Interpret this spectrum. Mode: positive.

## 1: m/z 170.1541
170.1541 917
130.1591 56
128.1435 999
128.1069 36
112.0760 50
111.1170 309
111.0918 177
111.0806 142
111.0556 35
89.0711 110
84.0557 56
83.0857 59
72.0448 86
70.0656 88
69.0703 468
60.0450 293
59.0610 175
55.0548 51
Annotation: C10H20NO+; most likely C10H19NO as [M+H]+. No structure assigned. Retention time: 7.7 min.
Peak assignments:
- m/z 170.1541 precursor
- m/z 128.1435 C8H18N+
- m/z 112.0760 C6H10NO+
- m/z 111.1170 C8H15+
- m/z 111.0806 C7H11O+
- m/z 83.0857 C6H11+
- m/z 72.0448 C3H6NO+
- m/z 70.0656 C4H8N+
- m/z 69.0703 C5H9+
- m/z 60.0450 C2H6NO+
- m/z 55.0548 C4H7+

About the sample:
Species: Homo sapiens
MS platform: Q Exactive
This injection: method: C18 positive ESI, Q Exactive; extract: ethanol-water (9:1); clinical group: healthy; material: arm skin
Dataset: Amerindians UrbanizationGradient
Keywords: feces, urine, skin, urban
MassIVE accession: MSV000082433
